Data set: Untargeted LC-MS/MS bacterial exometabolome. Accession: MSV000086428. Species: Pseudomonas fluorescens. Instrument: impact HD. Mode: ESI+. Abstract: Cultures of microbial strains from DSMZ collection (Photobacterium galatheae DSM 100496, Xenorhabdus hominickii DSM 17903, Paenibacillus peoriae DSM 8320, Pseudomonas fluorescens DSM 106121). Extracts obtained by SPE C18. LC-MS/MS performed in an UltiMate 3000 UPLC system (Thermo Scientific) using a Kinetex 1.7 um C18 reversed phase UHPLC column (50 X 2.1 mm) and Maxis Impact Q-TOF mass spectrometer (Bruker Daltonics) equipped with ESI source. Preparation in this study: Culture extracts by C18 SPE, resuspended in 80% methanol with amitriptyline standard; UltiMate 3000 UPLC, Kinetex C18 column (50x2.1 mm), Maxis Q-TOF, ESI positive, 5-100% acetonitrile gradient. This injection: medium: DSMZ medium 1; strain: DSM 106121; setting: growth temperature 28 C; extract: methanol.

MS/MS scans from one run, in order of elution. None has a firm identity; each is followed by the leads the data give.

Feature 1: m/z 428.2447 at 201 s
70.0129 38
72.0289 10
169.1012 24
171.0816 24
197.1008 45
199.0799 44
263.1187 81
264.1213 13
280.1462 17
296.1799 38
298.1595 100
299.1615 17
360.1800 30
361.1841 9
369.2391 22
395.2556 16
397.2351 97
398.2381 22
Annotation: Precursor loses C5H8 to 360.1800. Small ions: 169.1012 C13H13+.

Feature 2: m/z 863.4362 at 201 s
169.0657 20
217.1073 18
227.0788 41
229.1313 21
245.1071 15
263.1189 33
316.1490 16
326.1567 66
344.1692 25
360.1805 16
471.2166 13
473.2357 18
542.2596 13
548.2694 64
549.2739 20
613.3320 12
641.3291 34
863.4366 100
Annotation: Unknown.

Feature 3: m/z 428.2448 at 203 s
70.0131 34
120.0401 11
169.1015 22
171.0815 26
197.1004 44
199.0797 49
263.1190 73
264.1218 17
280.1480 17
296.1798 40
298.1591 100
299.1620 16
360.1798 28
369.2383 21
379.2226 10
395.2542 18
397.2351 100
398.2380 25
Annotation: Precursor loses C5H8 to 360.1798. Small ions: 169.1015 C13H13+.

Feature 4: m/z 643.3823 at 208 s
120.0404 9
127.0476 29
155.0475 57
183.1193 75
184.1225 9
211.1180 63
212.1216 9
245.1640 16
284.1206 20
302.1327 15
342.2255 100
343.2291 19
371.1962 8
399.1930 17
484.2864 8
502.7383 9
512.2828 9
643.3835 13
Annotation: Unassigned.

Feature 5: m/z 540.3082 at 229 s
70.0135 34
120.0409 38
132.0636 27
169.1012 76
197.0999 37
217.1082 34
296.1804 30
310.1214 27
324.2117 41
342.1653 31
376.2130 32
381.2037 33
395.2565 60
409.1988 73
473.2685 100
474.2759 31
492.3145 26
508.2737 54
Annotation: Small ions: 169.1012 C13H13+.

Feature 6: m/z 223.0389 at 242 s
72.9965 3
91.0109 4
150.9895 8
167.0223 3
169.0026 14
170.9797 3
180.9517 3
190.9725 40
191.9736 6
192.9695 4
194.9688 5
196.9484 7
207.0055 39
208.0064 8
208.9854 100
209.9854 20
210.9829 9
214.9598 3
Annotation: Likely inorganic or metal-containing ion.

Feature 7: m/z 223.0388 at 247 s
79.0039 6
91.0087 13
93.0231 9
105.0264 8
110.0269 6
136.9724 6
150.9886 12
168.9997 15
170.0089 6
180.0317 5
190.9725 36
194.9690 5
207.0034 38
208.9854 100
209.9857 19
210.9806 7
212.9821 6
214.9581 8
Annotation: Likely inorganic or metal-containing ion.

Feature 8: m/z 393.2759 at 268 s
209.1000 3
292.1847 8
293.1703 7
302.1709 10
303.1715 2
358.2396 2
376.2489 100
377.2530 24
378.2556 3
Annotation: Precursor loses NH3 to 376.2489. Tentative formulas, best first: C22H37N2O4+ (score 0.89, explains 64%).

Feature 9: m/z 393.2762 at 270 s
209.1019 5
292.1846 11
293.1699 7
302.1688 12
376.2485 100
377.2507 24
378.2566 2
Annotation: Precursor loses NH3 to 376.2485. Tentative formulas, best first: C22H37N2O4+ (score 0.83, explains 45%).

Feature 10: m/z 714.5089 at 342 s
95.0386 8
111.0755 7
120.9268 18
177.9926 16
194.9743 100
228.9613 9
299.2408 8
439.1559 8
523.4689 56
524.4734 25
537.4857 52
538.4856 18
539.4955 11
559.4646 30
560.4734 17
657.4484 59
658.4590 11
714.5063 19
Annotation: Ion formula probably C37H74NNaO8P+. Likely class: Glycerophospholipids.
Fragment ions: 538.4856 = C33H64NO4+ | 657.4484 = C34H67NaO8P+ loss of C3H7N | 714.5063 = precursor

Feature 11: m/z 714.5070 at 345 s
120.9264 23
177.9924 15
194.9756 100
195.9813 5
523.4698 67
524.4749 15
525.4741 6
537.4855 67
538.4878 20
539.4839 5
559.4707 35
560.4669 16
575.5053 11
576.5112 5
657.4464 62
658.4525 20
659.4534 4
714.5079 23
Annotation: Ion formula probably C37H74NNaO8P+. Likely class: Glycerophospholipids.
Fragment ions: 657.4464 = C34H67NaO8P+ loss of C3H7N | 714.5079 = precursor

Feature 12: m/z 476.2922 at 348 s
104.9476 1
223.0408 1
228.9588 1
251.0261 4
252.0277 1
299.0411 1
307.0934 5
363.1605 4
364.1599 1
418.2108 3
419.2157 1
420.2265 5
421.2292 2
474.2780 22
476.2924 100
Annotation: Precursor loses C4H8 to 420.2265. Tentative formulas, best first: C29H38N3O3+ (score 0.10, explains 71%).

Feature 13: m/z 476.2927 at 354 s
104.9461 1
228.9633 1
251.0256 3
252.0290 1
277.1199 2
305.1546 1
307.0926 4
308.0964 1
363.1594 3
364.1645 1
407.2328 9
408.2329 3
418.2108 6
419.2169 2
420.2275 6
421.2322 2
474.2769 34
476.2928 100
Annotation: Precursor loses C4H8 to 420.2275. Tentative formulas, best first: C29H38N3O3+ (score 0.21, explains 80%).

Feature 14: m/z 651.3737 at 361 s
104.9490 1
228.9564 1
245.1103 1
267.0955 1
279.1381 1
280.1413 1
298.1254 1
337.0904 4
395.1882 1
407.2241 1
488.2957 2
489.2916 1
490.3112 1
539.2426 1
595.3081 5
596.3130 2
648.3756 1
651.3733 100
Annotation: Precursor loses C4H8 to 595.3081.

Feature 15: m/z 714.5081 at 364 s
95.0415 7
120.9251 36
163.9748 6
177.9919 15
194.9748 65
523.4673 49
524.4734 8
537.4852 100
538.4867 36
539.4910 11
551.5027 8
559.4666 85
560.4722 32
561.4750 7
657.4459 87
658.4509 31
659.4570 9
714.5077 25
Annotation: C37H74NNaO8P+; most likely C37H74NO8P as [M+Na]+. No structure assigned. Likely class: Glycerophospholipids.
Chance of each structure for C37H74NO8P [M+Na]+: CCCCCCCCCCCCCCCC(=O)OC(COC(=O)CCCCCCCCCCCCCC)COP(=O)(O)OCCNC, p=0.15 | CCCCCCCCCCCCCCCC(=O)OCC(COP(=O)(O)OCCNC)OC(=O)CCCCCCCCCCCCCC, p=0.14 | none of these, p=0.71
Fragment ions: 163.9748 = C3H3NO5P+ | 657.4459 = C34H67NaO8P+ loss of C3H7N | 714.5077 = precursor

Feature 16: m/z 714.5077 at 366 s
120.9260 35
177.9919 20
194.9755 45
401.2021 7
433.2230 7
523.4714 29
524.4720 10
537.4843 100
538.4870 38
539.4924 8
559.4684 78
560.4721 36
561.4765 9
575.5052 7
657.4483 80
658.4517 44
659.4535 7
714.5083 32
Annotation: C37H74NNaO8P+; most likely C37H74NO8P as [M+Na]+. No structure assigned. Likely class: Glycerophospholipids.
Chance of each structure for C37H74NO8P [M+Na]+: CCCCCCCCCCCCCCCC(=O)OC(COC(=O)CCCCCCCCCCCCCC)COP(=O)(O)OCCNC, p=0.15 | CCCCCCCCCCCCCCCC(=O)OCC(COP(=O)(O)OCCNC)OC(=O)CCCCCCCCCCCCCC, p=0.14 | none of these, p=0.71
Fragment ions: 657.4483 = C34H67NaO8P+ loss of C3H7N | 714.5083 = precursor

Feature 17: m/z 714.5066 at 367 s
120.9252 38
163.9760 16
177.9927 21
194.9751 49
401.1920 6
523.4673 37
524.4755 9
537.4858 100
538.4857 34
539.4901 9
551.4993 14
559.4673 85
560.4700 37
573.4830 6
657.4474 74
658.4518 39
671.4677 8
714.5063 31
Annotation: C37H74NNaO8P+; most likely C37H74NO8P as [M+Na]+. No structure assigned. Likely class: Glycerophospholipids.
Chance of each structure for C37H74NO8P [M+Na]+: CCCCCCCCCCCCCCCC(=O)OC(COC(=O)CCCCCCCCCCCCCC)COP(=O)(O)OCCNC, p=0.15 | CCCCCCCCCCCCCCCC(=O)OCC(COP(=O)(O)OCCNC)OC(=O)CCCCCCCCCCCCCC, p=0.14 | none of these, p=0.71
Fragment ions: 538.4857 = C33H64NO4+ | 573.4830 = C35H66NaO4+ | 657.4474 = C34H67NaO8P+ loss of C3H7N | 671.4677 = C35H69NaO8P+ loss of C2H5N | 714.5063 = precursor

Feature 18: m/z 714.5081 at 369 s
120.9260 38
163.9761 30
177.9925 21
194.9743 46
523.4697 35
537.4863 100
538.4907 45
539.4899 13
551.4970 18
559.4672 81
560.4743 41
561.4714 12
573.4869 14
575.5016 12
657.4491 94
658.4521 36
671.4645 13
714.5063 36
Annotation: C37H74NNaO8P+; most likely C37H74NO8P as [M+Na]+. No structure assigned. Likely class: Glycerophospholipids.
Chance of each structure for C37H74NO8P [M+Na]+: CCCCCCCCCCCCCCCC(=O)OC(COC(=O)CCCCCCCCCCCCCC)COP(=O)(O)OCCNC, p=0.15 | CCCCCCCCCCCCCCCC(=O)OCC(COP(=O)(O)OCCNC)OC(=O)CCCCCCCCCCCCCC, p=0.14 | none of these, p=0.71
Fragment ions: 573.4869 = C35H66NaO4+ | 575.5016 = C35H68NaO4+ | 657.4491 = C34H67NaO8P+ loss of C3H7N | 671.4645 = C35H69NaO8P+ loss of C2H5N | 714.5063 = precursor

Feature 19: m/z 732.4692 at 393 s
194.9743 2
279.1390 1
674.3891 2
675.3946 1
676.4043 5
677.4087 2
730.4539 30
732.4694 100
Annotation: Precursor loses C4H8 to 676.4043. Tentative formulas, best first: C39H67NNaO10+ (score 0.22, explains 100%).

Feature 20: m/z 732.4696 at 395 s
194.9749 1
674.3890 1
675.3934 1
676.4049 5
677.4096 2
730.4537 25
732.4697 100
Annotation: Precursor loses C4H8 to 676.4049. Tentative formulas, best first: C41H66NO10+ (score 0.32, explains 93%); C39H67NNaO10+ (score 0.16, explains 100%).

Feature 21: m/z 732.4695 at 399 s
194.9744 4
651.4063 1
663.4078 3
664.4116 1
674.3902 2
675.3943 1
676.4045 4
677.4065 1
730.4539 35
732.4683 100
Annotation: Precursor loses C4H8 to 676.4045. Tentative formulas, best first: C39H67NNaO10+ (score 0.22, explains 100%).

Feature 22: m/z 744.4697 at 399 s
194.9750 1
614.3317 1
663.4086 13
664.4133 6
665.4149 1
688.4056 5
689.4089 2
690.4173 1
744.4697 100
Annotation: Precursor loses C4H8 to 688.4056. Tentative formulas, best first: C40H67NNaO10+ (score 0.17, explains 100%).

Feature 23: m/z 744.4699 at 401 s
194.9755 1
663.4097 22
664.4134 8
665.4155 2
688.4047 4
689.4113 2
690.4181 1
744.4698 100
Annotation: Precursor loses C4H8 to 688.4047. Tentative formulas, best first: C42H66NO10+ (score 0.12, explains 100%).

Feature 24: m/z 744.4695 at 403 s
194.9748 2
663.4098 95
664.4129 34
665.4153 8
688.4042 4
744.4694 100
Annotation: Tentative formulas, best first: C40H67NNaO10+ (score 0.18, explains 100%); C42H66NO10+ (score 0.16, explains 95%).

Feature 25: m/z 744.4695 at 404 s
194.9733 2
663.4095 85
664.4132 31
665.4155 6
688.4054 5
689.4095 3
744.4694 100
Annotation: Tentative formulas, best first: C40H67NNaO10+ (score 0.19, explains 100%); C42H66NO10+ (score 0.16, explains 94%).
